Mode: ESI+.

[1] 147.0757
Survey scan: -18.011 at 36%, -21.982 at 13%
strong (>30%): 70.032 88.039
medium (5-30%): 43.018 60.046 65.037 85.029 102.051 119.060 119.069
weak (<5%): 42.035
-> Likely formula C5H10N2O3 ([M+H]+, ion C5H11N2O3+). (p = 0.90). Retention 82 s.
Peak formulas, by exact mass: 88.039 C3H6NO2+ (loss of C2H5NO); 85.029 C4H5O2+ (loss of CH6N2O); 43.018 C2H3O+

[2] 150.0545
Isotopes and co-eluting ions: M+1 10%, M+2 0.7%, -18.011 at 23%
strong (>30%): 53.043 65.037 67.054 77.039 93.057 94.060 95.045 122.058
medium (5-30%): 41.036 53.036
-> Ion formula C8H8NO2+; adduct and structure open. Much of the strong signal is not assigned to this ion. Retention 82 s.

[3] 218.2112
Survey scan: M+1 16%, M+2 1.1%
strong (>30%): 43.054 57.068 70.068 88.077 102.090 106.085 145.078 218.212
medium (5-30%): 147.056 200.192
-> Ion formula probably C12H28NO2+. A better scan would help confirm this. Much of the strong signal is not assigned to this ion. Retention 82 s.

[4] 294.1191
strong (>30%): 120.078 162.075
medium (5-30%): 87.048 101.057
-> Ion formula probably C12H16N5O4+. A better scan would help confirm this. (p = 0.69). Retention 82 s.
Peak formulas, by exact mass: 162.075 C6H12NO4+
Chance of each structure for C12H15N5O4 [M+H]+: C=Cc1nc2c(N)ncnc2n1C1OC(CO)C(O)C1O 11%; other 89%

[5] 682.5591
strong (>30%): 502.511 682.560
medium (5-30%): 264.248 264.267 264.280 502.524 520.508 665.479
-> A weak lead: HexCer 34:1;O2, C40H77NO8, [M+H-H2O]+. (p = 0.55). Retention 82 s.
Peak formulas, by exact mass: 682.560 C40H76NO7+ precursor; 520.508 C34H66NO2+; 264.267 C18H34N+

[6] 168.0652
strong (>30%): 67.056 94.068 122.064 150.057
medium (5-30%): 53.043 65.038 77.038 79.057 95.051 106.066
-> Ion formula C8H10NO3+; adduct and structure open. A better scan would help confirm this. Much of the strong signal is not assigned to this ion. Retention 83 s.

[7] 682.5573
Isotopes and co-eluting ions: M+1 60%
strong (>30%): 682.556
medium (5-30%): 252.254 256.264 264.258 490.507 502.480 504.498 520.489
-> Ion formula C40H76NO7+; adduct and structure open. A better scan would help confirm this. (p = 0.90). Retention 83 s.
Peak formulas, by exact mass: 682.556 C40H76NO7+ precursor; 520.489 C37H62N+; 502.480 C30H64NO4+; 256.264 C16H34NO+

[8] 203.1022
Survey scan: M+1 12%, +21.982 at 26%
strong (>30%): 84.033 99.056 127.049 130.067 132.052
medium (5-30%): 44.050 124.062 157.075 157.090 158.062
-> Fragments with one fitting formula: 99.056 C4H7N2O+, 44.050 C2H6N+. Formula: undetermined. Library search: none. Retention 83 s.

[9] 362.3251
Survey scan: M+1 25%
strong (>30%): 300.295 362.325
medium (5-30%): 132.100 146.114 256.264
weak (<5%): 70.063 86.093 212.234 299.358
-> Ion formula C20H44NO4+; adduct and structure open. A better scan would help confirm this. Retention 83 s.

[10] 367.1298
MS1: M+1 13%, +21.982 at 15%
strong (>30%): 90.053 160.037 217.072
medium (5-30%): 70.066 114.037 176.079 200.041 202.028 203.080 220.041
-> Likely formula C17H22N2O5S ([M+H]+, ion C17H23N2O5S+). A better scan would help confirm this. (p = 0.74). Retention 83 s.
Peak formulas, by exact mass: 220.041 C11H10NO2S+; 203.080 C11H11N2O2+; 114.037 C5H8NS+; 90.053 C3H8NO2+; 70.066 C4H8N+
Chance of each structure for C17H22N2O5S [M+H]+: COC(=O)C(NC(=O)Cc1ccccc1)C1NC(C(=O)O)C(C)(C)S1 34%; other 66%

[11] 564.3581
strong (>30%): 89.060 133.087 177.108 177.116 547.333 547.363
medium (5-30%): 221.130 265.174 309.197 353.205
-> Ion formula probably C24H54NO13+. (p = 0.78). Retention 84 s.
Peak formulas, by exact mass: 547.333 C24H51O13+ (loss of NH3); 221.130 C17H17+; 89.060 C4H9O2+

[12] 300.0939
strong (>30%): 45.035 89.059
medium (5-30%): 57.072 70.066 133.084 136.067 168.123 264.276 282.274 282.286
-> Tentatively 5'-methylthioadenosine, CSCC1OC(n2cnc3c(N)ncnc32)C(O)C1O (C11H15N5O3S, [M+H]+). What was isolated is the M+2 isotope of that ion. (p = 0.50). Retention 84 s.

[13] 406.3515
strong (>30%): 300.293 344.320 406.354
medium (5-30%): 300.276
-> Ion formula C22H48NO5+; adduct and structure open. A better scan would help confirm this. Retention 84 s.

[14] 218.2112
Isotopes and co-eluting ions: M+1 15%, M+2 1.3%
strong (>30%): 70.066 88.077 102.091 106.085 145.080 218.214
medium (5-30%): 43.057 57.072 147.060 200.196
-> Fragments with one fitting formula: 106.085 C4H12NO2+. Formula: undetermined. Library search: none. Retention 85 s.

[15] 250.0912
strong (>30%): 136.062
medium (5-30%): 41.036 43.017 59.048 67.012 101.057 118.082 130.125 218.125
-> Likely formula C10H11N5O3 ([M+H]+, ion C10H12N5O3+). A better scan would help confirm this. (p = 0.78) The spectrum may be mixed. Retention 85 s.
Peak formulas, by exact mass: 136.062 C5H6N5+; 59.048 C3H7O+
Chance of each structure for C10H11N5O3 [M+H]+: Nc1ncnc2c1ncn2C1OC(CO)C=C1O 9%; Nc1ncnc2c1ncn2C1C=C(O)C(CO)O1 (in silico) 5%; Nc1ncnc2c1ncn2C1OC(CO)C2OC21 3%; other 83%

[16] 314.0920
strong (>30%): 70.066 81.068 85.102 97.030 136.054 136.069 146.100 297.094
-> Ion formula C11H16N5O4S+; adduct and structure open. A better scan would help confirm this. The spectrum may be mixed. Retention 85 s.

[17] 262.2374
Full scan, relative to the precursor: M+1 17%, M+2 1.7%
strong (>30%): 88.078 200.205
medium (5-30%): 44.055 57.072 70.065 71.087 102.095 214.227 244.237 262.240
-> Formula: undetermined. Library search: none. Retention 86 s.

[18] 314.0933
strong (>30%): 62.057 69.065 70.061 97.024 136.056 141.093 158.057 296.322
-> Ion formula C11H16N5O4S+; adduct and structure open. A better scan would help confirm this. The spectrum may be mixed. Retention 86 s.

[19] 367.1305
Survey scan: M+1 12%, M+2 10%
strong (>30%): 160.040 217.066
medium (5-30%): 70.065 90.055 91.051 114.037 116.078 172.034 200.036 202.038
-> Likely formula C17H22N2O5S ([M+H]+, ion C17H23N2O5S+). (p = 0.74). Retention 86 s.
Peak formulas, by exact mass: 160.040 C9H6NO2+; 114.037 C5H8NS+; 91.051 C2H7N2O2+; 90.055 C3H8NO2+; 70.065 C4H8N+
Chance of each structure for C17H22N2O5S [M+H]+: COC(=O)C(NC(=O)Cc1ccccc1)C1NC(C(=O)O)C(C)(C)S1 27%; other 73%

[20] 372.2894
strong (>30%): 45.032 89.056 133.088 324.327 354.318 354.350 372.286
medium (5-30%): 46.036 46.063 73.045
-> Fragments with one fitting formula: 45.032 C2H5O+. Formula: undetermined. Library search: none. The spectrum may be mixed. Retention 86 s.

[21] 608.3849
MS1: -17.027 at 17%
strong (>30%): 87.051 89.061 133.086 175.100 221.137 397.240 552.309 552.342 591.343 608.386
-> Ion formula probably C26H58NO14+. Retention 87 s.

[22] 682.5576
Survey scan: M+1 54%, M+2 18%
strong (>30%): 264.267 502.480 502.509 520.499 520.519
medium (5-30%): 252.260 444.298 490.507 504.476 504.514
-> Ion formula C40H76NO7+; adduct and structure open. A better scan would help confirm this. (p = 0.90). Retention 87 s.
Peak formulas, by exact mass: 504.476 C33H62NO2+; 502.480 C30H64NO4+; 444.298 C23H42NO7+; 264.267 C18H34N+

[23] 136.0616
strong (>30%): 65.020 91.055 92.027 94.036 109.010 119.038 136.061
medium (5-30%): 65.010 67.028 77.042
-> Ion formula probably C5H6N5+. A better scan would help confirm this. Much of the strong signal is not assigned to this ion. Retention 87 s.

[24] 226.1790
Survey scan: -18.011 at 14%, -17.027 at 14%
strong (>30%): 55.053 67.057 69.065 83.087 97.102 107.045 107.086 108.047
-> Ion formula probably C13H24NO2+. A better scan would help confirm this. Much of the strong signal is not assigned to this ion. Retention 87 s.

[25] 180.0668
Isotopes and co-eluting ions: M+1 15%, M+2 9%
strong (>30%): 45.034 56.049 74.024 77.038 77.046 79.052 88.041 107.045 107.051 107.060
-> Fragments with one fitting formula: 74.024 C2H4NO2+, 56.049 C3H6N+, 45.034 C2H5O+. Formula: undetermined. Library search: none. Retention 88 s.

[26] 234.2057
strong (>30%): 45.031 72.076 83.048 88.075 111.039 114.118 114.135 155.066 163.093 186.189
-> Ion formula probably C12H28NO3+. The call may need more than this one scan. Much of the strong signal is not assigned to this ion. The spectrum may be mixed. Retention 88 s.

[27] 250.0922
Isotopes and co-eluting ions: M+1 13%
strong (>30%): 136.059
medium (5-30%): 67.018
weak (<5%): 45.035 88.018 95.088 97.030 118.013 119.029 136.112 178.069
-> Ion formula C10H12N5O3+; adduct and structure open. (p = 1.00). Retention 88 s.
Peak formulas, by exact mass: 67.018 C4H3O+
Chance of each structure: Adenosine, Nc1ncnc2c1ncn2C1OC(CO)C(O)C1O as [M+H-H2O]+ 30%; Nc1ncnc2c1ncn2C1OC(CO)=CC1O as [M+H]+ 7%; 5-(6-aminopurin-9-yl)-3-hydroxyoxolane-2-carbaldehyde, Nc1ncnc2c1ncn2C1CC(O)C(C=O)O1 as [M+H]+ 5%; other 58%

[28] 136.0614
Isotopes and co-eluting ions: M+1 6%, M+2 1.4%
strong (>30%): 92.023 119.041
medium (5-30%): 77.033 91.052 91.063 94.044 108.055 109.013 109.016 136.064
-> Ion formula probably C5H6N5+. May be an in-source fragment. Much of the strong signal is not assigned to this ion. Retention 89 s.

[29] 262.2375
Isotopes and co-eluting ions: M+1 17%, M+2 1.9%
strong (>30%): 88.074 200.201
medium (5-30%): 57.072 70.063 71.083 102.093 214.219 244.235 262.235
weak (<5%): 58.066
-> Ion formula probably C14H32NO3+. The call may need more than this one scan. (p = 0.80). Retention 89 s.
Peak formulas, by exact mass: 262.235 C14H32NO3+ precursor; 200.201 C12H26NO+ (loss of C2H6O2); 102.093 C5H12NO+; 58.066 C3H8N+
Chance of each structure for C14H31NO3 [M+H]+: N,N-bis(2-hydroxyethyl)decan-1-amine oxide, CCCCCCCCCC[N+]([O-])(CCO)CCO 35%; other 65%

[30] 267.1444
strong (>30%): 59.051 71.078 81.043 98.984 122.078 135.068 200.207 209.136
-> Ion formula probably C12H19N4O3+. A better scan would help confirm this. Much of the strong signal is not assigned to this ion. The spectrum may be mixed. Retention 89 s.

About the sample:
Source: Homo sapiens
Mass spectrometer: ABI Sciex 6600 TripleTOF
Strain: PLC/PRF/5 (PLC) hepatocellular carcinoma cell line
Genotype: wild type
Material: Cultured cells
Sample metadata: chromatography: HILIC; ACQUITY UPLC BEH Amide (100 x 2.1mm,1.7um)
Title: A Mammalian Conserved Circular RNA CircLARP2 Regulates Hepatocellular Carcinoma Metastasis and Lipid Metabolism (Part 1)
